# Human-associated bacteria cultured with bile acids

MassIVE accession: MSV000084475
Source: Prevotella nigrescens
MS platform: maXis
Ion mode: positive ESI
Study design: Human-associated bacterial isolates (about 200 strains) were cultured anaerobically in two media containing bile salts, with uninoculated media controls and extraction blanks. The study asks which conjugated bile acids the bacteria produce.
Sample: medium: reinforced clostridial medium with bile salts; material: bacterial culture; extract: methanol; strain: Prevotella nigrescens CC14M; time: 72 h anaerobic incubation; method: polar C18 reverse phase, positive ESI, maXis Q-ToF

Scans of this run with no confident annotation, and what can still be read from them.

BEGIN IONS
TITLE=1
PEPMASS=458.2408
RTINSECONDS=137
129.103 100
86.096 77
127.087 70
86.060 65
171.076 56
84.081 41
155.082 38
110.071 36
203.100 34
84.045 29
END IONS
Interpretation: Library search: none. Candidate ion formulas, none certain: C23H32N5O5+ 0.11. Fragments with one fitting formula: 171.076 C7H11N2O3+, 129.103 C6H13N2O+, 127.087 C6H11N2O+, 86.096 C5H12N+, 86.060 C4H8NO+, 84.081 C5H10N+, 84.045 C4H6NO+.

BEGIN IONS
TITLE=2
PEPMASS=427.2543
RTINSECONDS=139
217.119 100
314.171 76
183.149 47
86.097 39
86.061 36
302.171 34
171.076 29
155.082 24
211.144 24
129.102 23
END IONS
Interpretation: Ion formula probably C20H35N4O6+. Confidence 0.62.
Ranked candidates for C20H34N4O6 [M+H]+: CCC(C)C(N)C(=O)N1CCCC1C(=O)N1CCCC1C(=O)NC(C(=O)O)C(C)O (in silico), p=11%; none of these, p=89%
Fragment ions: m/z 314.171 C14H24N3O5+ (C6H11NO lost); m/z 302.171 C13H24N3O5+ (C7H11NO lost); m/z 217.119 C9H17N2O4+; m/z 211.144 C11H19N2O2+; m/z 183.149 C10H19N2O+; m/z 171.076 C7H11N2O3+; m/z 155.082 C7H11N2O2+; m/z 129.102 C6H13N2O+; m/z 86.097 C5H12N+; m/z 86.061 C4H8NO+

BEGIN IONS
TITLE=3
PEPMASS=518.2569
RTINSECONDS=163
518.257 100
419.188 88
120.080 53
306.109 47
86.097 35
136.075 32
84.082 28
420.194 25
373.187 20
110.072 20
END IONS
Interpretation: C23H37N5NaO7+; most likely C23H37N5O7 as [M+Na]+. No structure assigned. A better scan would help confirm this. Confidence 0.92.
Fragment ions: m/z 518.257 C23H37N5NaO7+ precursor; m/z 419.188 C18H28N4NaO6+ (C5H9NO lost); m/z 306.109 C14H16N3O5+; m/z 136.075 C8H10NO+; m/z 120.080 C8H10N+; m/z 110.072 C5H8N3+; m/z 86.097 C5H12N+; m/z 84.082 C5H10N+

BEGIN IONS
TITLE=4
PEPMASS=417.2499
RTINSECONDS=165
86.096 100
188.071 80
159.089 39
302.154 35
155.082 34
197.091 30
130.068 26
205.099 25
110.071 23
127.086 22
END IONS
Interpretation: C22H33N4O4+; most likely C22H32N4O4 as [M+H]+. No structure assigned. Confidence 0.80.
Ranked candidates for C22H32N4O4 [M+H]+: CC(C)CC(N)C(=O)NC(C(=O)NC(Cc1c[nH]c2ccccc12)C(=O)O)C(C)C, p=10%; CCC(C)C(N)C(=O)NC(C(=O)NC(Cc1c[nH]c2ccccc12)C(=O)O)C(C)C, p=10%; CCC(C)C(NC(=O)C(N)C(C)C)C(=O)NC(Cc1c[nH]c2ccccc12)C(=O)O, p=4%; CCCC(NC(=O)C(N)C(C)CC)C(=O)NC(Cc1c[nH]c2ccccc12)C(=O)O (in silico), p=4%; CCCC(N)C(=O)NC(C(=O)NC(Cc1c[nH]c2ccccc12)C(=O)O)C(C)CC (in silico), p=4%; none of these, p=68%
Fragment ions: m/z 302.154 C21H20NO+ (CH13N3O3 lost); m/z 197.091 C9H13N2O3+; m/z 188.071 C11H10NO2+; m/z 155.082 C7H11N2O2+; m/z 127.086 C6H11N2O+; m/z 110.071 C5H8N3+; m/z 86.096 C5H12N+

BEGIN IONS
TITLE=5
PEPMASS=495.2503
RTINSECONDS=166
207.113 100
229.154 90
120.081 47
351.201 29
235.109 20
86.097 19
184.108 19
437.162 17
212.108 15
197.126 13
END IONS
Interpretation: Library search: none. No confident formula. Fragments with one fitting formula: 120.081 C8H10N+, 86.097 C5H12N+.

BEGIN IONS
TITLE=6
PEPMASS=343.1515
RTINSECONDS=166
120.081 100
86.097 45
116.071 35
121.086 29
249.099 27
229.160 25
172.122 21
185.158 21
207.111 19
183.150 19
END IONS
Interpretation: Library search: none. No confident formula. Fragments with one fitting formula: 120.081 C8H10N+, 116.071 C5H10NO2+, 86.097 C5H12N+.

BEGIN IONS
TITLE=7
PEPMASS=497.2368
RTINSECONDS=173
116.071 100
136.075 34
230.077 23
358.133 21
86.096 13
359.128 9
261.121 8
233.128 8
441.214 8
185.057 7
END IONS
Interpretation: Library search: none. No confident formula. Fragments with one fitting formula: 116.071 C5H10NO2+, 86.096 C5H12N+.

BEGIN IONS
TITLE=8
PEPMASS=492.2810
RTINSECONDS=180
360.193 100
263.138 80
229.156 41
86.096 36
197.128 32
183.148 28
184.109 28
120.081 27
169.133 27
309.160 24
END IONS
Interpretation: Ion formula probably C22H39N5NaO6+. This spectrum alone may not be enough to confirm it. Confidence 0.62.
Fragment ions: m/z 309.160 C19H21N2O2+ (C3H18N3NaO4 lost); m/z 197.128 C10H17N2O2+; m/z 184.109 C11H15NNa+; m/z 169.133 C9H17N2O+; m/z 120.081 C8H10N+; m/z 86.096 C5H12N+
